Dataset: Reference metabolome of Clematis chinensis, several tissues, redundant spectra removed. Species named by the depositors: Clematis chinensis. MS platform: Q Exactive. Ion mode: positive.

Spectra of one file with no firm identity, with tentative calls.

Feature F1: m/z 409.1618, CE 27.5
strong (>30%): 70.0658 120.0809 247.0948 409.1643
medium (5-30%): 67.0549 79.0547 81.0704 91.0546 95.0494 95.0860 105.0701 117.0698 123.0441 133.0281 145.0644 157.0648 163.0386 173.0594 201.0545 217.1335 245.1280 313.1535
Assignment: Fragments with one fitting formula: 123.0441 C7H7O2+, 120.0809 C8H10N+, 117.0698 C9H9+, 105.0701 C8H9+, 95.0860 C7H11+, 95.0494 C6H7O+, 91.0546 C7H7+, 81.0704 C6H9+, 79.0547 C6H7+, 70.0658 C4H8N+, 67.0549 C5H7+. Often a marker: 120.0809 (phenylalanine immonium), 70.0658 (proline immonium); isomers are possible.

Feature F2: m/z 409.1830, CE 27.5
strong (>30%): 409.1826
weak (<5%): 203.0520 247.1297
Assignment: Composition C19H30NaO8+; not identified further. Confidence 0.98.
Structure candidates for C19H30O8 [M+Na]+, most likely first: 0.07 Macarangioside D, CC(C=CC1C(CO)=CC(=O)CC1(C)C)OC1OC(CO)C(O)C(O)C1O; 0.07 CC(=O)C=CC1C2(C)COC1(C)CC(OC1OC(CO)C(O)C(O)C1O)C2; 0.05 CC(=O)C=C(O)C1=C(C)CC(OC2OC(CO)C(O)C(O)C2O)CC1(C)C; 0.04 CC(=O)C=CC12OC(CC1(C)C)CC2(C)OC1OC(CO)C(O)C(O)C1O; 0.03 CC(COC1OC(CO)C(O)C(O)C1O)C(=O)OCCCCC1=CC=CC1; 0.74 something else
Assigned peaks: 203.0520 = C6H12NaO6+; 247.1297 = C13H20NaO3+; 409.1826 = C19H30NaO8+ precursor

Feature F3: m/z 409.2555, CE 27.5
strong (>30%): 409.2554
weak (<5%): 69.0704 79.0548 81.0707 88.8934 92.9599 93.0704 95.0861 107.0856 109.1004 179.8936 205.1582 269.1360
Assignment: Fragments with one fitting formula: 107.0856 C8H11+, 95.0861 C7H11+, 93.0704 C7H9+, 81.0707 C6H9+, 79.0548 C6H7+, 69.0704 C5H9+. Ranked ion formulas (unconfirmed): C21H36F3O4+ (score 0.19, explains 70%); C21H38NaO6+ (score 0.10, explains 70%).

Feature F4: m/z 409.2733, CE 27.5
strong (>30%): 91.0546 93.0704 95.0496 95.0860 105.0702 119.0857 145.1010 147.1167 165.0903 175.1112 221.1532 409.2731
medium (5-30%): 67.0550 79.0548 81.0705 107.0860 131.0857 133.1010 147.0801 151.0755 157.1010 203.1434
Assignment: C27H37O3+; most likely C27H36O3 as [M+H]+. No structure assigned. Confidence 0.81.
Structure candidates for C27H36O3 [M+H]+, most likely first: 0.23 Apo-10'-violaxanthal, CC(C=CC=O)=CC=CC=C(C)C=CC=C(C)C=CC12OC1(C)CC(O)CC2(C)C; 0.05 CC(C=CC=O)=CC=CC=C(C)C=CC=C(C)C1C=C2C(C)(C)CC(O)CC2(C)O1 (in silico); 0.03 CC(=O)CCCC(C)(C)C(=O)C=CC(C)=CC=CC(C)=CC=CC=C(C)C=CC=O; 0.69 something else
Assigned peaks: 67.0550 = C5H7+; 79.0548 = C6H7+; 81.0705 = C6H9+; 91.0546 = C7H7+; 93.0704 = C7H9+; 95.0496 = C6H7O+; 95.0860 = C7H11+; 105.0702 = C8H9+; 107.0860 = C8H11+; 119.0857 = C9H11+; 131.0857 = C10H11+; 133.1010 = C10H13+; 145.1010 = C11H13+; 147.0801 = C10H11O+; 147.1167 = C11H15+; 151.0755 = C9H11O2+; 157.1010 = C12H13+; 165.0903 = C10H13O2+; 175.1112 = C12H15O+; 203.1434 = C14H19O+; 221.1532 = C14H21O2+; 409.2731 = C27H37O3+ precursor

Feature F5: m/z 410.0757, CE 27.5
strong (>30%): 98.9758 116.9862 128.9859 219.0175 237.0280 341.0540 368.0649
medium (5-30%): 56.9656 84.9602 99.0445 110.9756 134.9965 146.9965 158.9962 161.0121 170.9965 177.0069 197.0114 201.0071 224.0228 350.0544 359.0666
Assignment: Mass differences fit C2H2O to 368.0649, C2H4O2 to 350.0544. Fragments with one fitting formula: 99.0445 C5H7O2+.

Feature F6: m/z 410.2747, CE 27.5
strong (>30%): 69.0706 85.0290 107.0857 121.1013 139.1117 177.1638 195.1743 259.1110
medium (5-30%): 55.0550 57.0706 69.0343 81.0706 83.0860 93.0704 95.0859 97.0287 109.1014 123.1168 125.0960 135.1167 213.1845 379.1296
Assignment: [M+NH4]+ of C19H36O8; probably CC(O)CCC1C(COC2OC(CO)C(O)C(O)C2O)CC(O)CC1(C)C or a near isomer. Confidence 0.78.
Structure candidates for C19H36O8 [M+NH4]+, most likely first: 0.14 CC(O)CCC1C(COC2OC(CO)C(O)C(O)C2O)CC(O)CC1(C)C; 0.03 iso-dihydrodendranthemoside A, CC(O)CCC1(O)C(C)CC(OC2OC(CO)C(O)C(O)C2O)CC1(C)C; 0.83 something else
Assigned peaks: 55.0550 = C4H7+; 57.0706 = C4H9+; 69.0343 = C4H5O+; 69.0706 = C5H9+; 81.0706 = C6H9+; 83.0860 = C6H11+; 85.0290 = C4H5O2+; 93.0704 = C7H9+; 95.0859 = C7H11+; 97.0287 = C5H5O2+; 107.0857 = C8H11+; 109.1014 = C8H13+; 121.1013 = C9H13+; 123.1168 = C9H15+; 125.0960 = C8H13O+; 135.1167 = C10H15+; 139.1117 = C9H15O+; 177.1638 = C13H21+; 195.1743 = C13H23O+; 213.1845 = C13H25O2+

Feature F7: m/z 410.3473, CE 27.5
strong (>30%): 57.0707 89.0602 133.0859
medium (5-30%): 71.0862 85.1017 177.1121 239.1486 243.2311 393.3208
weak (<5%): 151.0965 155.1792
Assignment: [M+NH4]+ of C21H44O6; a weak lead is 2-[2-[2-[2-(2-undecoxyethoxy)ethoxy]ethoxy]ethoxy]ethanol, CCCCCCCCCCCOCCOCCOCCOCCOCCO or something close to it. Class: Organooxygen compounds. Confidence 0.56.
Structure candidates for C21H44O6 [M+NH4]+, most likely first: 0.56 2-[2-[2-[2-(2-undecoxyethoxy)ethoxy]ethoxy]ethoxy]ethanol, CCCCCCCCCCCOCCOCCOCCOCCOCCO; 0.06 CC(C)CCCCCCCCOCCOCCOCCOCCOCCO; 0.05 CCCCCCCC(C)CCOCCOCCOCCOCCOCCO; 0.05 CCC(C)CCCCCCCOCCOCCOCCOCCOCCO; 0.28 something else
Assigned peaks: 57.0707 = C4H9+; 71.0862 = C5H11+; 85.1017 = C6H13+; 151.0965 = C6H15O4+; 155.1792 = C11H23+; 239.1486 = C10H23O6+; 393.3208 = C21H45O6+

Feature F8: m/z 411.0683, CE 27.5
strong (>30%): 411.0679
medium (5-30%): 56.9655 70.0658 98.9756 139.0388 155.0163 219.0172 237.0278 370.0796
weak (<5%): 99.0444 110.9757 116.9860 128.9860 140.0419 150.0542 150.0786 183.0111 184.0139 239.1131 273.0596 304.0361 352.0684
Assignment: Fragments with one fitting formula: 99.0444 C5H7O2+, 70.0658 C4H8N+. Often a marker: 70.0658 (proline immonium); isomers are possible.

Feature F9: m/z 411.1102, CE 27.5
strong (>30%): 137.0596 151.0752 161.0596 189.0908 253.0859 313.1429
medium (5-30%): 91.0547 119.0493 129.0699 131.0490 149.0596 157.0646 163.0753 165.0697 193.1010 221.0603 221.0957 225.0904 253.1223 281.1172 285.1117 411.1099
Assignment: C19H23O8S+; most likely C19H22O8S as [M+H]+. No structure assigned. Confidence 0.79.
Assigned peaks: 91.0547 = C7H7+; 119.0493 = C8H7O+; 129.0699 = C10H9+; 131.0490 = C9H7O+; 137.0596 = C8H9O2+; 149.0596 = C9H9O2+; 151.0752 = C9H11O2+; 157.0646 = C11H9O+; 161.0596 = C10H9O2+; 163.0753 = C10H11O2+; 165.0697 = C13H9+; 189.0908 = C12H13O2+; 193.1010 = C15H13+; 221.0603 = C15H9O2+; 221.0957 = C16H13O+; 225.0904 = C15H13O2+; 253.0859 = C16H13O3+; 253.1223 = C17H17O2+; 281.1172 = C18H17O3+; 285.1117 = C17H17O4+; 313.1429 = C19H21O4+; 411.1099 = C19H23O8S+ precursor

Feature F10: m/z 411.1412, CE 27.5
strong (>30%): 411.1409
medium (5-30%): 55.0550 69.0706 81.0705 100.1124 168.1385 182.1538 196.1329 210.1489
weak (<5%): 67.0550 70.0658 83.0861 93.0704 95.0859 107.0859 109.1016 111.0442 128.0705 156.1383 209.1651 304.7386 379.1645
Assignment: Fragments with one fitting formula: 168.1385 C10H18NO+, 111.0442 C6H7O2+, 109.1016 C8H13+, 107.0859 C8H11+, 100.1124 C6H14N+, 95.0859 C7H11+, 93.0704 C7H9+, 83.0861 C6H11+, 81.0705 C6H9+, 70.0658 C4H8N+, 69.0706 C5H9+, 67.0550 C5H7+, 55.0550 C4H7+. Often a marker: 70.0658 (proline immonium); isomers are possible.

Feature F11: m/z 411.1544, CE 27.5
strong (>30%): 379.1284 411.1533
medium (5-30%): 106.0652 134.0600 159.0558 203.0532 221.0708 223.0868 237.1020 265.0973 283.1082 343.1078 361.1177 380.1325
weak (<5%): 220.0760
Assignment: Ion formula probably C22H23N2O6+. Confidence 0.66.
Assigned peaks: 106.0652 = C7H8N+; 134.0600 = C8H8NO+; 159.0558 = C9H7N2O+; 220.0760 = C15H10NO+; 221.0708 = C14H9N2O+; 223.0868 = C14H11N2O+; 237.1020 = C15H13N2O+; 265.0973 = C16H13N2O2+; 283.1082 = C16H15N2O3+; 343.1078 = C21H15N2O3+; 361.1177 = C21H17N2O4+; 379.1284 = C21H19N2O5+; 411.1533 = C22H23N2O6+ precursor

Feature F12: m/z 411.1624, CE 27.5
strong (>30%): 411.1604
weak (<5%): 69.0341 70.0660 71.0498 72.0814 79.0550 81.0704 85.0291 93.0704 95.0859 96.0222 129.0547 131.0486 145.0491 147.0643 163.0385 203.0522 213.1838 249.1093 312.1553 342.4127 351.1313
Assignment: Mass differences fit C6H10O5 to 249.1093. Fragments with one fitting formula: 129.0547 C6H9O3+, 95.0859 C7H11+, 93.0704 C7H9+, 85.0291 C4H5O2+, 81.0704 C6H9+, 79.0550 C6H7+, 72.0814 C4H10N+, 71.0498 C4H7O+, 70.0660 C4H8N+, 69.0341 C4H5O+. Often a marker: 70.0660 (proline immonium); isomers are possible.

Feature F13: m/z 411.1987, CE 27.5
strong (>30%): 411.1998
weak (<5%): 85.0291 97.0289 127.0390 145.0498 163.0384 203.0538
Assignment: Ion formula probably C19H32NaO8+. Confidence 0.51.
Assigned peaks: 85.0291 = C4H5O2+; 97.0289 = C5H5O2+; 127.0390 = C6H7O3+; 145.0498 = C6H9O4+; 163.0384 = C9H7O3+; 203.0538 = C6H12NaO6+; 411.1998 = C19H32NaO8+ precursor

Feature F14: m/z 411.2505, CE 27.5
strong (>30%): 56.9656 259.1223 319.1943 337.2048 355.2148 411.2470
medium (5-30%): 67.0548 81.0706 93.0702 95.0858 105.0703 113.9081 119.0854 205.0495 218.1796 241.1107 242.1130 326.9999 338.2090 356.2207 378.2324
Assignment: Fragments with one fitting formula: 119.0854 C9H11+, 105.0703 C8H9+, 95.0858 C7H11+, 93.0702 C7H9+, 81.0706 C6H9+, 67.0548 C5H7+.

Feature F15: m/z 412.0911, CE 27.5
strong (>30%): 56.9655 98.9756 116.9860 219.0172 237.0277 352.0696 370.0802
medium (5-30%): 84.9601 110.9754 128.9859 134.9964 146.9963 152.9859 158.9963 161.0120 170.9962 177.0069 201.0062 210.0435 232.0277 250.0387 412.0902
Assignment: Likely calcium adduct ion: CaC16H22NO9+. Confidence 0.73.

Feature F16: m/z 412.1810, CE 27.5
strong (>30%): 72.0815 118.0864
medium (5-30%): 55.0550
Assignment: Fragments with one fitting formula: 118.0864 C5H12NO2+, 72.0815 C4H10N+, 55.0550 C4H7+. Ranked ion formulas (unconfirmed): C16H30NO11+ (score 0.87, explains 78%).

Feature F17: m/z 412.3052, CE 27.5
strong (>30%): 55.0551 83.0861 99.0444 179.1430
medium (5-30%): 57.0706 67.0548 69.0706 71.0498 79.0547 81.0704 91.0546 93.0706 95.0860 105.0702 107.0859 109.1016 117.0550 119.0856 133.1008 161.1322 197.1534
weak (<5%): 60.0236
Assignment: C23H42NO5+; most likely C23H38O5 as [M+NH4]+. No structure assigned. Confidence 0.77.
Assigned peaks: 55.0551 = C4H7+; 57.0706 = C4H9+; 67.0548 = C5H7+; 69.0706 = C5H9+; 71.0498 = C4H7O+; 79.0547 = C6H7+; 81.0704 = C6H9+; 83.0861 = C6H11+; 91.0546 = C7H7+; 93.0706 = C7H9+; 95.0860 = C7H11+; 99.0444 = C5H7O2+; 105.0702 = C8H9+; 107.0859 = C8H11+; 109.1016 = C8H13+; 117.0550 = C5H9O3+; 119.0856 = C9H11+; 133.1008 = C10H13+; 161.1322 = C12H17+; 179.1430 = C12H19O+; 197.1534 = C12H21O2+

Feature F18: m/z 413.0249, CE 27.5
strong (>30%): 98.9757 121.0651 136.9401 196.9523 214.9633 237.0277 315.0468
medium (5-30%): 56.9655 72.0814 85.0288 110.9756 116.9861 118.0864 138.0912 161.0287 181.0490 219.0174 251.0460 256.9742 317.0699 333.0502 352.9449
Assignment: Fragments with one fitting formula: 121.0651 C8H9O+, 118.0864 C5H12NO2+, 85.0288 C4H5O2+, 72.0814 C4H10N+.

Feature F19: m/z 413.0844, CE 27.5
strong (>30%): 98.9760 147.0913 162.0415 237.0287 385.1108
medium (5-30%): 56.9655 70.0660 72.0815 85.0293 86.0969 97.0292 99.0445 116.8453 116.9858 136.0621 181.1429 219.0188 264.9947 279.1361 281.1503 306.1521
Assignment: Fragments with one fitting formula: 147.0913 C9H11N2+, 99.0445 C5H7O2+, 97.0292 C5H5O2+, 86.0969 C5H12N+, 85.0293 C4H5O2+, 72.0815 C4H10N+. Often a marker: 86.0969 (leucine or isoleucine immonium); isomers are possible.

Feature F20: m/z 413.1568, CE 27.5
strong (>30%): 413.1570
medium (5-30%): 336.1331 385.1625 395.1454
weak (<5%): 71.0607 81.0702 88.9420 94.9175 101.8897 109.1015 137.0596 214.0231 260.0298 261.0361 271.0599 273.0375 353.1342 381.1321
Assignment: Ion formula probably C21H26NaO7+. Confidence 0.89.
Assigned peaks: 81.0702 = C6H9+; 109.1015 = C8H13+; 137.0596 = C8H9O2+; 214.0231 = C10H7NaO4+•; 260.0298 = C11H9NaO6+•; 261.0361 = C11H10NaO6+; 271.0599 = C15H11O5+; 273.0375 = C12H10NaO6+; 336.1331 = C19H21NaO4+•; 381.1321 = C20H22NaO6+; 385.1625 = C20H26NaO6+; 395.1454 = C21H24NaO6+; 413.1570 = C21H26NaO7+ precursor

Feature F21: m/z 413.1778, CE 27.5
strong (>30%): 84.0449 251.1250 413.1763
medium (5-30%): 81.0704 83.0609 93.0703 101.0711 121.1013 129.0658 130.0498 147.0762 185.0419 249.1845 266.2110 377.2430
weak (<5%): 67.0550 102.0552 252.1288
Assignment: Mass differences fit C6H10O5 to 251.1250. Fragments with one fitting formula: 147.0762 C5H11N2O3+, 130.0498 C5H8NO3+, 129.0658 C5H9N2O2+, 121.1013 C9H13+, 101.0711 C4H9N2O+, 93.0703 C7H9+, 84.0449 C4H6NO+, 83.0609 C4H7N2+, 81.0704 C6H9+. Often a marker: 84.0449 (glutamate or glutamine fragment); isomers are possible.

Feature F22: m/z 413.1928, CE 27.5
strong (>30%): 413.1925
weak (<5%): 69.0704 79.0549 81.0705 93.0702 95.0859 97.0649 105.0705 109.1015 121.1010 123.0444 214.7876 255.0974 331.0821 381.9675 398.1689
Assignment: Ion formula probably C22H30NaO6+. Confidence 0.54.
Assigned peaks: 69.0704 = C5H9+; 79.0549 = C6H7+; 81.0705 = C6H9+; 93.0702 = C7H9+; 95.0859 = C7H11+; 97.0649 = C6H9O+; 105.0705 = C8H9+; 109.1015 = C8H13+; 121.1010 = C9H13+; 123.0444 = C7H7O2+; 398.1689 = C21H27NaO6+•; 413.1925 = C22H30NaO6+ precursor
